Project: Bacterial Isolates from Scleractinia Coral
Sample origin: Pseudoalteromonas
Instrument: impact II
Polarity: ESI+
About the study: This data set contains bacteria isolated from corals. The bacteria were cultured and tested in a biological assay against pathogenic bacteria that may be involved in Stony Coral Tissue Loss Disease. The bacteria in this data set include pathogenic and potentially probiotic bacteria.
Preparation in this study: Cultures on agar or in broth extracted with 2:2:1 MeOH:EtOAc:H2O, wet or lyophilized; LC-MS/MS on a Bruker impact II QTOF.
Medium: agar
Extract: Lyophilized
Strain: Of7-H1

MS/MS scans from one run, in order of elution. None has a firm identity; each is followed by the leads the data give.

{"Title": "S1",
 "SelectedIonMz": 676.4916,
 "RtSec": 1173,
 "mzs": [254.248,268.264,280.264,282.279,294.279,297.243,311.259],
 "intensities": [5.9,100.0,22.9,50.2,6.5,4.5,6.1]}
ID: Probably PE 31:1, C36H70NO8P, as [M+H]+.
Peak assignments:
- m/z 254.248 C16H32NO+
- m/z 268.264 C17H34NO+
- m/z 280.264 C18H34NO+
- m/z 282.279 C18H36NO+
- m/z 294.279 C19H36NO+
- m/z 297.243 C18H33O3+
- m/z 311.259 C19H35O3+

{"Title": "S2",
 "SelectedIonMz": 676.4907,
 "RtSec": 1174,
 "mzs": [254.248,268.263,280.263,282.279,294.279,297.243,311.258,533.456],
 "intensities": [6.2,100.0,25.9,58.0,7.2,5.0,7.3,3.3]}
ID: Probably PE 31:1, C36H70NO8P, as [M+H]+.
Peak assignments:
- m/z 254.248 C16H32NO+
- m/z 268.263 C17H34NO+
- m/z 280.263 C18H34NO+
- m/z 282.279 C18H36NO+
- m/z 294.279 C19H36NO+
- m/z 297.243 C18H33O3+
- m/z 311.258 C19H35O3+

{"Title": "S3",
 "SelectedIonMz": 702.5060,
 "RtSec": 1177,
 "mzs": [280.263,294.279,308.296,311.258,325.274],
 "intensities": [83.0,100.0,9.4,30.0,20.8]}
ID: Tentatively CCCCCCC=CCCCCCCCC(=O)OCC(O)COP(=O)(O)OCCNC(=O)CCCCCCCC=CCCCCCCC or a related isomer (C38H72NO8P, [M+H]+).
Possible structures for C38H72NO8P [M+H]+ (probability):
- CCCCCCC=CCCCCCCCC(=O)OCC(O)COP(=O)(O)OCCNC(=O)CCCCCCCC=CCCCCCCC, p=0.36
- CCCCCCC=CCCCCCCCC(=O)NCCOP(=O)(O)OCC(O)COC(=O)CCCCCCCC=CCCCCCCC, p=0.23
- not listed, p=0.41
Peak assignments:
- m/z 280.263 C18H34NO+
- m/z 294.279 C19H36NO+
- m/z 308.296 C20H38NO+
- m/z 311.258 C19H35O3+
- m/z 325.274 C20H37O3+

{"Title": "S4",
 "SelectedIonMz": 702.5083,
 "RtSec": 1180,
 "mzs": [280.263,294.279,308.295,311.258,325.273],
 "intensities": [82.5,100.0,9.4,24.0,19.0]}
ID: Tentatively CCCCCCC=CCCCCCCCC(=O)OCC(O)COP(=O)(O)OCCNC(=O)CCCCCCCC=CCCCCCCC or a related isomer (C38H72NO8P, [M+H]+). Likely class: Glycerophospholipids.
Possible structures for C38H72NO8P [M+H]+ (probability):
- CCCCCCC=CCCCCCCCC(=O)OCC(O)COP(=O)(O)OCCNC(=O)CCCCCCCC=CCCCCCCC, p=0.36
- CCCCCCC=CCCCCCCCC(=O)NCCOP(=O)(O)OCC(O)COC(=O)CCCCCCCC=CCCCCCCC, p=0.23
- not listed, p=0.41
Peak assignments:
- m/z 280.263 C18H34NO+
- m/z 294.279 C19H36NO+
- m/z 308.295 C20H38NO+
- m/z 311.258 C19H35O3+
- m/z 325.273 C20H37O3+

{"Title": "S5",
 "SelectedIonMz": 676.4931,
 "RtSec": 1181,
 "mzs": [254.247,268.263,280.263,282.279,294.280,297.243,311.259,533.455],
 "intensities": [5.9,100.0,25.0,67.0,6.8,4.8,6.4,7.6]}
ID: Probably PE 31:1, C36H70NO8P, as [M+H]+.
Peak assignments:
- m/z 254.247 C16H32NO+
- m/z 268.263 C17H34NO+
- m/z 280.263 C18H34NO+
- m/z 282.279 C18H36NO+
- m/z 294.280 C19H36NO+
- m/z 297.243 C18H33O3+
- m/z 311.259 C19H35O3+
- m/z 533.455 C34H61O4+ (C2H10NO4P lost)

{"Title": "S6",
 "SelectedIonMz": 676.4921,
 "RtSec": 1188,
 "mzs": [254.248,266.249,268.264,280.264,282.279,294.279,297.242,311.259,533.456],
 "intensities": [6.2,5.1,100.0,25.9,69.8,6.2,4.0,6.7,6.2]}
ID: Probably PE 31:1, C36H70NO8P, as [M+H]+.
Peak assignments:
- m/z 254.248 C16H32NO+
- m/z 266.249 C17H32NO+
- m/z 268.264 C17H34NO+
- m/z 280.264 C18H34NO+
- m/z 282.279 C18H36NO+
- m/z 294.279 C19H36NO+
- m/z 311.259 C19H35O3+
- m/z 533.456 C34H61O4+ (C2H10NO4P lost)

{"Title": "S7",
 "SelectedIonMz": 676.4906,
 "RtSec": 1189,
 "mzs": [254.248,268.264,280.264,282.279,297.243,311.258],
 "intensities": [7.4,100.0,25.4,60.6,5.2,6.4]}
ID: Probably PE 31:1, C36H70NO8P, as [M+H]+.
Peak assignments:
- m/z 254.248 C16H32NO+
- m/z 268.264 C17H34NO+
- m/z 280.264 C18H34NO+
- m/z 282.279 C18H36NO+
- m/z 297.243 C18H33O3+
- m/z 311.258 C19H35O3+

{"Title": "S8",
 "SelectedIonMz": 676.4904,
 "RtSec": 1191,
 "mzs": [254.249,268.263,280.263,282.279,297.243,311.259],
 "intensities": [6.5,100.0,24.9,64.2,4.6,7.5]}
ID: Probably PE 31:1, C36H70NO8P, as [M+H]+.
Peak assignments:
- m/z 254.249 C16H32NO+
- m/z 268.263 C17H34NO+
- m/z 280.263 C18H34NO+
- m/z 282.279 C18H36NO+
- m/z 297.243 C18H33O3+
- m/z 311.259 C19H35O3+

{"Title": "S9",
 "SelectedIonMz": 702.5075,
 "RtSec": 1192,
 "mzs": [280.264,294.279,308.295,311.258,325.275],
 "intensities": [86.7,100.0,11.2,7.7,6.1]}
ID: Tentatively CCCCCCC=CCCCCCCCC(=O)OCC(O)COP(=O)(O)OCCNC(=O)CCCCCCCC=CCCCCCCC or a related isomer (C38H72NO8P, [M+H]+). Likely class: Glycerophospholipids.
Possible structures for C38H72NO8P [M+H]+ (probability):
- CCCCCCC=CCCCCCCCC(=O)OCC(O)COP(=O)(O)OCCNC(=O)CCCCCCCC=CCCCCCCC, p=0.36
- CCCCCCC=CCCCCCCCC(=O)NCCOP(=O)(O)OCC(O)COC(=O)CCCCCCCC=CCCCCCCC, p=0.23
- not listed, p=0.41
Peak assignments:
- m/z 280.264 C18H34NO+
- m/z 294.279 C19H36NO+
- m/z 308.295 C20H38NO+
- m/z 311.258 C19H35O3+
- m/z 325.275 C20H37O3+

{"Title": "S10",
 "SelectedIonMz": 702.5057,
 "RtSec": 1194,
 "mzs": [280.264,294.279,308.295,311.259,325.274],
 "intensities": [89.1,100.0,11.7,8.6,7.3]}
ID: Tentatively CCCCCCC=CCCCCCCCC(=O)OCC(O)COP(=O)(O)OCCNC(=O)CCCCCCCC=CCCCCCCC or a related isomer (C38H72NO8P, [M+H]+). Likely class: Glycerophospholipids.
Possible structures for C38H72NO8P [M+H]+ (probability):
- CCCCCCC=CCCCCCCCC(=O)OCC(O)COP(=O)(O)OCCNC(=O)CCCCCCCC=CCCCCCCC, p=0.36
- CCCCCCC=CCCCCCCCC(=O)NCCOP(=O)(O)OCC(O)COC(=O)CCCCCCCC=CCCCCCCC, p=0.23
- not listed, p=0.41
Peak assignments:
- m/z 280.264 C18H34NO+
- m/z 294.279 C19H36NO+
- m/z 308.295 C20H38NO+
- m/z 311.259 C19H35O3+
- m/z 325.274 C20H37O3+

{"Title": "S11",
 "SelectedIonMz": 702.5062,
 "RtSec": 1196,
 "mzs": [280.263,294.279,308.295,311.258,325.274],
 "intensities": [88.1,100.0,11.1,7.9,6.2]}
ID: Tentatively CCCCCCC=CCCCCCCCC(=O)OCC(O)COP(=O)(O)OCCNC(=O)CCCCCCCC=CCCCCCCC or a related isomer (C38H72NO8P, [M+H]+). Likely class: Glycerophospholipids.
Possible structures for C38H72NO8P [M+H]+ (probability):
- CCCCCCC=CCCCCCCCC(=O)OCC(O)COP(=O)(O)OCCNC(=O)CCCCCCCC=CCCCCCCC, p=0.36
- CCCCCCC=CCCCCCCCC(=O)NCCOP(=O)(O)OCC(O)COC(=O)CCCCCCCC=CCCCCCCC, p=0.23
- not listed, p=0.41
Peak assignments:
- m/z 280.263 C18H34NO+
- m/z 294.279 C19H36NO+
- m/z 308.295 C20H38NO+
- m/z 311.258 C19H35O3+
- m/z 325.274 C20H37O3+

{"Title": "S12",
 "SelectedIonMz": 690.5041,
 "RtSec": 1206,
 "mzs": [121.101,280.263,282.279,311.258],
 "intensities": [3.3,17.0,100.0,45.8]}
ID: [M+H]+ of C37H72NO8P; probably LNAPE 16:1/N-16:0, CCCCCCC=CCCCCCCCC(=O)OCC(O)COP(=O)(O)OCCNC(=O)CCCCCCCCCCCCCCC or a near isomer. Likely class: Glycerophospholipids.
Possible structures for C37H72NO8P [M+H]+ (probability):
- LNAPE 16:1/N-16:0, CCCCCCC=CCCCCCCCC(=O)OCC(O)COP(=O)(O)OCCNC(=O)CCCCCCCCCCCCCCC, p=0.17
- not listed, p=0.83
Peak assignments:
- m/z 280.263 C18H34NO+
- m/z 282.279 C18H36NO+
- m/z 311.258 C19H35O3+

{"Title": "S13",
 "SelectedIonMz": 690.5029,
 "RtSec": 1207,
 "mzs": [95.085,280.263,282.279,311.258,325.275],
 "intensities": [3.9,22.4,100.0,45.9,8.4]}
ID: [M+H]+ of C37H72NO8P; probably LNAPE 16:1/N-16:0, CCCCCCC=CCCCCCCCC(=O)OCC(O)COP(=O)(O)OCCNC(=O)CCCCCCCCCCCCCCC or a near isomer. Likely class: Glycerophospholipids.
Possible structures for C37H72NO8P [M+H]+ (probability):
- LNAPE 16:1/N-16:0, CCCCCCC=CCCCCCCCC(=O)OCC(O)COP(=O)(O)OCCNC(=O)CCCCCCCCCCCCCCC, p=0.17
- not listed, p=0.83
Peak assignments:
- m/z 280.263 C18H34NO+
- m/z 282.279 C18H36NO+
- m/z 311.258 C19H35O3+
- m/z 325.275 C20H37O3+

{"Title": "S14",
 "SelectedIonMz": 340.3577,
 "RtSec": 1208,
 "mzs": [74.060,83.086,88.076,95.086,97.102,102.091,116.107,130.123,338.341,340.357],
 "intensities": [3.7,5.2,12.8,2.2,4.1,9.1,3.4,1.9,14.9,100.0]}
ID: The ion is C22H46NO+. Likely class: Fatty Acyls.
Peak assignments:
- m/z 74.060 C3H8NO+
- m/z 83.086 C6H11+
- m/z 88.076 C4H10NO+
- m/z 95.086 C7H11+
- m/z 97.102 C7H13+
- m/z 102.091 C5H12NO+
- m/z 116.107 C6H14NO+
- m/z 130.123 C7H16NO+
- m/z 340.357 C22H46NO+ (precursor)

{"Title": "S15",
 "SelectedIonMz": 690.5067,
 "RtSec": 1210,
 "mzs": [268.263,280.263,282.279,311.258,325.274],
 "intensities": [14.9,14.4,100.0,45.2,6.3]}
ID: Tentatively CCCCCCCC=CCCCCCCCC(=O)NCCOP(=O)(O)OCC(O)COC(=O)CCCCCCCCCCCCCC or a related isomer (C37H72NO8P, [M+H]+).
Possible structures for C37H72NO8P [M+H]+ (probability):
- LNAPE 16:1/N-16:0, CCCCCCC=CCCCCCCCC(=O)OCC(O)COP(=O)(O)OCCNC(=O)CCCCCCCCCCCCCCC, p=0.15
- CCCCCCCC=CCCCCCCCC(=O)NCCOP(=O)(O)OCC(O)COC(=O)CCCCCCCCCCCCCC, p=0.06
- not listed, p=0.79
Peak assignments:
- m/z 268.263 C17H34NO+
- m/z 280.263 C18H34NO+
- m/z 282.279 C18H36NO+
- m/z 311.258 C19H35O3+
- m/z 325.274 C20H37O3+

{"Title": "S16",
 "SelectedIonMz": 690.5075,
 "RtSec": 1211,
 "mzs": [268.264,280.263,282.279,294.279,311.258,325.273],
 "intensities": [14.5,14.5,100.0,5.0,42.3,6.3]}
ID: Tentatively CCCCCCCC=CCCCCCCCC(=O)NCCOP(=O)(O)OCC(O)COC(=O)CCCCCCCCCCCCCC or a related isomer (C37H72NO8P, [M+H]+).
Possible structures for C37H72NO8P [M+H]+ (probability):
- LNAPE 16:1/N-16:0, CCCCCCC=CCCCCCCCC(=O)OCC(O)COP(=O)(O)OCCNC(=O)CCCCCCCCCCCCCCC, p=0.15
- CCCCCCCC=CCCCCCCCC(=O)NCCOP(=O)(O)OCC(O)COC(=O)CCCCCCCCCCCCCC, p=0.06
- not listed, p=0.79
Peak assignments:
- m/z 268.264 C17H34NO+
- m/z 280.263 C18H34NO+
- m/z 282.279 C18H36NO+
- m/z 294.279 C19H36NO+
- m/z 311.258 C19H35O3+
- m/z 325.273 C20H37O3+

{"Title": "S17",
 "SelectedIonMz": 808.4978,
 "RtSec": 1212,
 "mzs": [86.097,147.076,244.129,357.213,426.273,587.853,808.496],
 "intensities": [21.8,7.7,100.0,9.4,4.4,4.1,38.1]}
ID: Low-mass fragments fit 147.076 C5H11N2O3+, 86.097 C5H12N+. Possible markers: 86.097 (leucine or isoleucine immonium).

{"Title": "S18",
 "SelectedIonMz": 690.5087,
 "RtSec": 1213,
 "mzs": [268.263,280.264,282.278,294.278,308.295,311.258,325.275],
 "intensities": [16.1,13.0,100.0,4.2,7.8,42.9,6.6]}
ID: Tentatively CCCCCCCC=CCCCCCCCC(=O)NCCOP(=O)(O)OCC(O)COC(=O)CCCCCCCCCCCCCC or a related isomer (C37H72NO8P, [M+H]+). Likely class: Glycerophospholipids.
Possible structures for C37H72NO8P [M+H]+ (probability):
- LNAPE 16:1/N-16:0, CCCCCCC=CCCCCCCCC(=O)OCC(O)COP(=O)(O)OCCNC(=O)CCCCCCCCCCCCCCC, p=0.15
- CCCCCCCC=CCCCCCCCC(=O)NCCOP(=O)(O)OCC(O)COC(=O)CCCCCCCCCCCCCC, p=0.06
- not listed, p=0.79
Peak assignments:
- m/z 268.263 C17H34NO+
- m/z 280.264 C18H34NO+
- m/z 282.278 C18H36NO+
- m/z 294.278 C19H36NO+
- m/z 308.295 C20H38NO+
- m/z 311.258 C19H35O3+
- m/z 325.275 C20H37O3+

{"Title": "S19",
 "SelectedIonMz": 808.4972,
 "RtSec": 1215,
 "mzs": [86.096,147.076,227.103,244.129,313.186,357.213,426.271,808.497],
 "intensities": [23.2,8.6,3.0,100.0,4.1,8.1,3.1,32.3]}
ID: Low-mass fragments fit 147.076 C5H11N2O3+, 86.096 C5H12N+. Possible markers: 86.096 (leucine or isoleucine immonium).

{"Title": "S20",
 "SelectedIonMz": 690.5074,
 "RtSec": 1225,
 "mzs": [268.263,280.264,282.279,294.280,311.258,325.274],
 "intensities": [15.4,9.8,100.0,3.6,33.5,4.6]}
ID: Tentatively CCCCCCCC=CCCCCCCCC(=O)NCCOP(=O)(O)OCC(O)COC(=O)CCCCCCCCCCCCCC or a related isomer (C37H72NO8P, [M+H]+). Likely class: Glycerophospholipids.
Possible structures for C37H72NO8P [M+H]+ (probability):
- LNAPE 16:1/N-16:0, CCCCCCC=CCCCCCCCC(=O)OCC(O)COP(=O)(O)OCCNC(=O)CCCCCCCCCCCCCCC, p=0.15
- CCCCCCCC=CCCCCCCCC(=O)NCCOP(=O)(O)OCC(O)COC(=O)CCCCCCCCCCCCCC, p=0.06
- not listed, p=0.79
Peak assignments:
- m/z 268.263 C17H34NO+
- m/z 280.264 C18H34NO+
- m/z 282.279 C18H36NO+
- m/z 311.258 C19H35O3+
- m/z 325.274 C20H37O3+

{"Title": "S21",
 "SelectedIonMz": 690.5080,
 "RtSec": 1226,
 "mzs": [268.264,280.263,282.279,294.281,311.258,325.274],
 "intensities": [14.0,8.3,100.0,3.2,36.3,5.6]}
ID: Tentatively CCCCCCCC=CCCCCCCCC(=O)NCCOP(=O)(O)OCC(O)COC(=O)CCCCCCCCCCCCCC or a related isomer (C37H72NO8P, [M+H]+). Likely class: Glycerophospholipids.
Possible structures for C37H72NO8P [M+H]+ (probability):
- LNAPE 16:1/N-16:0, CCCCCCC=CCCCCCCCC(=O)OCC(O)COP(=O)(O)OCCNC(=O)CCCCCCCCCCCCCCC, p=0.15
- CCCCCCCC=CCCCCCCCC(=O)NCCOP(=O)(O)OCC(O)COC(=O)CCCCCCCCCCCCCC, p=0.06
- not listed, p=0.79
Peak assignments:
- m/z 268.264 C17H34NO+
- m/z 280.263 C18H34NO+
- m/z 282.279 C18H36NO+
- m/z 311.258 C19H35O3+
- m/z 325.274 C20H37O3+

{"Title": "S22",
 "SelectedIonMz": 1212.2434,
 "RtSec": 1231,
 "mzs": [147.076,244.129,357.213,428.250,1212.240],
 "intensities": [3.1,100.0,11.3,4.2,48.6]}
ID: Best ion formula, uncertain: C59H48Cl2N7O18+.

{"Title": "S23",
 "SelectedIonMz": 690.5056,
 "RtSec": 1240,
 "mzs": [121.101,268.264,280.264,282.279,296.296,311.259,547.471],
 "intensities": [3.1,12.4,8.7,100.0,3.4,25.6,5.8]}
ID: Tentatively CCCCCCCC=CCCCCCCCC(=O)NCCOP(=O)(O)OCC(O)COC(=O)CCCCCCCCCCCCCC or a related isomer (C37H72NO8P, [M+H]+). Likely class: Glycerophospholipids.
Possible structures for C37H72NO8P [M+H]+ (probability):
- LNAPE 16:1/N-16:0, CCCCCCC=CCCCCCCCC(=O)OCC(O)COP(=O)(O)OCCNC(=O)CCCCCCCCCCCCCCC, p=0.15
- CCCCCCCC=CCCCCCCCC(=O)NCCOP(=O)(O)OCC(O)COC(=O)CCCCCCCCCCCCCC, p=0.06
- not listed, p=0.79
Peak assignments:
- m/z 268.264 C17H34NO+
- m/z 280.264 C18H34NO+
- m/z 282.279 C18H36NO+
- m/z 311.259 C19H35O3+
- m/z 547.471 C35H63O4+ (C2H10NO4P lost)

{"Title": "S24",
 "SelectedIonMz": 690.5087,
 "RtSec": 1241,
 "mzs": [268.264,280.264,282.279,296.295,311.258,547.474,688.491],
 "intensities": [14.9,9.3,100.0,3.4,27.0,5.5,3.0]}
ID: Tentatively CCCCCCCC=CCCCCCCCC(=O)NCCOP(=O)(O)OCC(O)COC(=O)CCCCCCCCCCCCCC or a related isomer (C37H72NO8P, [M+H]+). Likely class: Glycerophospholipids.
Possible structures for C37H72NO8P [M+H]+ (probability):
- LNAPE 16:1/N-16:0, CCCCCCC=CCCCCCCCC(=O)OCC(O)COP(=O)(O)OCCNC(=O)CCCCCCCCCCCCCCC, p=0.15
- CCCCCCCC=CCCCCCCCC(=O)NCCOP(=O)(O)OCC(O)COC(=O)CCCCCCCCCCCCCC, p=0.06
- not listed, p=0.79
Peak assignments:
- m/z 268.264 C17H34NO+
- m/z 280.264 C18H34NO+
- m/z 282.279 C18H36NO+
- m/z 311.258 C19H35O3+
- m/z 547.474 C35H63O4+ (C2H10NO4P lost)

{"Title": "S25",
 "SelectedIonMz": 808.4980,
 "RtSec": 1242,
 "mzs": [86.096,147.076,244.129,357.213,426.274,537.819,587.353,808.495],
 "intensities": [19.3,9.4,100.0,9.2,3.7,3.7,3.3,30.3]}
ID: Low-mass fragments fit 147.076 C5H11N2O3+, 86.096 C5H12N+. Possible markers: 86.096 (leucine or isoleucine immonium).

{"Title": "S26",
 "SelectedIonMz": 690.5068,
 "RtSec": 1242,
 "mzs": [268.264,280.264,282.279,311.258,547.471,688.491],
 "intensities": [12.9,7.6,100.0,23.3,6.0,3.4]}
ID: Tentatively CCCCCCCC=CCCCCCCCC(=O)NCCOP(=O)(O)OCC(O)COC(=O)CCCCCCCCCCCCCC or a related isomer (C37H72NO8P, [M+H]+).
Possible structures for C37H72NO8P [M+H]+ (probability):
- LNAPE 16:1/N-16:0, CCCCCCC=CCCCCCCCC(=O)OCC(O)COP(=O)(O)OCCNC(=O)CCCCCCCCCCCCCCC, p=0.15
- CCCCCCCC=CCCCCCCCC(=O)NCCOP(=O)(O)OCC(O)COC(=O)CCCCCCCCCCCCCC, p=0.06
- not listed, p=0.79
Peak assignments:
- m/z 268.264 C17H34NO+
- m/z 280.264 C18H34NO+
- m/z 282.279 C18H36NO+
- m/z 311.258 C19H35O3+
- m/z 547.471 C35H63O4+ (C2H10NO4P lost)

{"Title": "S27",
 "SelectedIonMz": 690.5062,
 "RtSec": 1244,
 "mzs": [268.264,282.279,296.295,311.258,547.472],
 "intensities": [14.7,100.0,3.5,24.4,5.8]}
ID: Tentatively CCCCCCCC=CCCCCCCCC(=O)NCCOP(=O)(O)OCC(O)COC(=O)CCCCCCCCCCCCCC or a related isomer (C37H72NO8P, [M+H]+).
Possible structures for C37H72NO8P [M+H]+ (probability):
- LNAPE 16:1/N-16:0, CCCCCCC=CCCCCCCCC(=O)OCC(O)COP(=O)(O)OCCNC(=O)CCCCCCCCCCCCCCC, p=0.15
- CCCCCCCC=CCCCCCCCC(=O)NCCOP(=O)(O)OCC(O)COC(=O)CCCCCCCCCCCCCC, p=0.06
- not listed, p=0.79
Peak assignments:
- m/z 268.264 C17H34NO+
- m/z 282.279 C18H36NO+
- m/z 311.258 C19H35O3+
- m/z 547.472 C35H63O4+ (C2H10NO4P lost)

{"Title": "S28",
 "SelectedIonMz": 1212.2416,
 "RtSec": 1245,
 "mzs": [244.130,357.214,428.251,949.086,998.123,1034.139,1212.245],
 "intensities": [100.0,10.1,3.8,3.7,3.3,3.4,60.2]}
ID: Best ion formula, uncertain: C59H48Cl2N7O18+.

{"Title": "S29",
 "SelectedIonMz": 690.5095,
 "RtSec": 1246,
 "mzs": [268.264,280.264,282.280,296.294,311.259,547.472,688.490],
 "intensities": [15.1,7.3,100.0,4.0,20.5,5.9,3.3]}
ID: Tentatively CCCCCCCC=CCCCCCCCC(=O)NCCOP(=O)(O)OCC(O)COC(=O)CCCCCCCCCCCCCC or a related isomer (C37H72NO8P, [M+H]+). Likely class: Glycerophospholipids.
Possible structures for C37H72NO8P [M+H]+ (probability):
- LNAPE 16:1/N-16:0, CCCCCCC=CCCCCCCCC(=O)OCC(O)COP(=O)(O)OCCNC(=O)CCCCCCCCCCCCCCC, p=0.15
- CCCCCCCC=CCCCCCCCC(=O)NCCOP(=O)(O)OCC(O)COC(=O)CCCCCCCCCCCCCC, p=0.06
- not listed, p=0.79
Peak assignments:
- m/z 268.264 C17H34NO+
- m/z 280.264 C18H34NO+
- m/z 282.280 C18H36NO+
- m/z 296.294 C19H38NO+
- m/z 311.259 C19H35O3+
- m/z 547.472 C35H63O4+ (C2H10NO4P lost)
